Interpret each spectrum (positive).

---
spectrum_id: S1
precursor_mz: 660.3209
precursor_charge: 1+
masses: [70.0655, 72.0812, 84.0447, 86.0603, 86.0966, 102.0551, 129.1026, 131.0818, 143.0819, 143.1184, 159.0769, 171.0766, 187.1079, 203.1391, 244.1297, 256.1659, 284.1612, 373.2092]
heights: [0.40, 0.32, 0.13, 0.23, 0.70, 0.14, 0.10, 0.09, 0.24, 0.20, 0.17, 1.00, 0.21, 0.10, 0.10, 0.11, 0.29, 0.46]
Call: C27H46N7O12+; most likely C27H45N7O12 as [M+H]+. No structure assigned. A better scan would help confirm this. tR 85 s.
Fragment ions: 70.0655: C4H8N+; 72.0812: C4H10N+; 84.0447: C4H6NO+; 86.0603: C4H8NO+; 86.0966: C5H12N+; 102.0551: C4H8NO2+; 129.1026: C6H13N2O+; 131.0818: C5H11N2O2+; 143.0819: C6H11N2O2+; 143.1184: C7H15N2O+; 159.0769: C6H11N2O3+; 171.0766: C7H11N2O3+; 187.1079: C8H15N2O3+; 203.1391: C9H19N2O3+; 244.1297: C10H18N3O4+; 256.1659: C12H22N3O3+; 373.2092: C16H29N4O6+

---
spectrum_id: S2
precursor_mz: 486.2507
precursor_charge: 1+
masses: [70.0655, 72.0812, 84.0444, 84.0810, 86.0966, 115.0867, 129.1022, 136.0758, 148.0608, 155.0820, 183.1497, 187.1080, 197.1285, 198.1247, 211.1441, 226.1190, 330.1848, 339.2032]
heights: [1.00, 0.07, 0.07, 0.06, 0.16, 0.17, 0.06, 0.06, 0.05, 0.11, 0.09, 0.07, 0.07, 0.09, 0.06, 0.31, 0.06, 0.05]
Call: Candidate ion formulas, none certain: C28H32N5O3+ (score 0.14, explains 93%). Fragments with one fitting formula: 155.0820 C7H11N2O2+, 136.0758 C8H10NO+, 129.1022 C6H13N2O+, 115.0867 C5H11N2O+, 86.0966 C5H12N+, 84.0810 C5H10N+, 84.0444 C4H6NO+, 72.0812 C4H10N+, 70.0655 C4H8N+. tR 124 s.

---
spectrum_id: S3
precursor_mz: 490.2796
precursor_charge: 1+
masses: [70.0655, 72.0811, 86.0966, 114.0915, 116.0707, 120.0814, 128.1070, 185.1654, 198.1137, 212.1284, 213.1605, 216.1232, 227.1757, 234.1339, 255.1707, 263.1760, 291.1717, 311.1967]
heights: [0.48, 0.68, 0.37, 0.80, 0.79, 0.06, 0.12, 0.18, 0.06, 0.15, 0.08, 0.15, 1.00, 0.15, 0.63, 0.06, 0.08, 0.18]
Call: Fragments with one fitting formula: 128.1070 C7H14NO+, 120.0814 C8H10N+, 116.0707 C5H10NO2+, 114.0915 C6H12NO+, 86.0966 C5H12N+, 72.0811 C4H10N+, 70.0655 C4H8N+. tR 314 s.

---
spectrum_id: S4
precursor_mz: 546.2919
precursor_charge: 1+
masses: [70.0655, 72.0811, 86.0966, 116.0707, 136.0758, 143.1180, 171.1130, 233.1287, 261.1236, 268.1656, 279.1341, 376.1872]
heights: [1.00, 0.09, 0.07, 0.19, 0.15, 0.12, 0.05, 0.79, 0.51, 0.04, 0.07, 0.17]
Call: [M+H]+ of C27H39N5O7; a weak lead is CC(N)C(=O)NC(C(=O)N1CCCC1C(=O)NC(Cc1ccc(O)cc1)C(=O)N1CCCC1C(=O)O)C(C)C or something close to it. Class: Polypeptides. tR 225 s.
Fragment ions: 70.0655: C4H8N+; 72.0811: C4H10N+; 86.0966: C5H12N+; 116.0707: C5H10NO2+; 136.0758: C8H10NO+; 143.1180: C7H15N2O+; 171.1130: C8H15N2O2+; 233.1287: C13H17N2O2+; 261.1236: C14H17N2O3+; 279.1341: C14H19N2O4+; 376.1872: C19H26N3O5+
Structure candidates for C27H39N5O7 [M+H]+, most likely first: 58% CC(N)C(=O)NC(C(=O)N1CCCC1C(=O)NC(Cc1ccc(O)cc1)C(=O)N1CCCC1C(=O)O)C(C)C; 42% not listed

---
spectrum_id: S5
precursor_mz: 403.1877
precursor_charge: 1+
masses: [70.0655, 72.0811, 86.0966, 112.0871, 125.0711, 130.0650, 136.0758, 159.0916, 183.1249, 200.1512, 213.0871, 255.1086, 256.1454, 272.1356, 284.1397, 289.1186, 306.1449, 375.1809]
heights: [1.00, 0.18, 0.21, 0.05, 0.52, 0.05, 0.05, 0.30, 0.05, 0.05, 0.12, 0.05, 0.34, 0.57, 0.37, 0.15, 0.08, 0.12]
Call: Fragments with one fitting formula: 159.0916 C10H11N2+, 125.0711 C6H9N2O+, 112.0871 C5H10N3+, 86.0966 C5H12N+, 72.0811 C4H10N+, 70.0655 C4H8N+. tR 127 s.

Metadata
Instrument: Q Exactive
Preparation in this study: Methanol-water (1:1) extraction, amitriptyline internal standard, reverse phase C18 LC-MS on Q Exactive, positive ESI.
Run details: treatment: none (BHI only); method: C18 reverse phase, positive ESI, Q Exactive; extract: methanol-water (1:1); run type: medium control; time: 12 h; setting: anaerobic; medium: diluted BHI
Title: Bacteroides thetaiotaomicron
Keywords: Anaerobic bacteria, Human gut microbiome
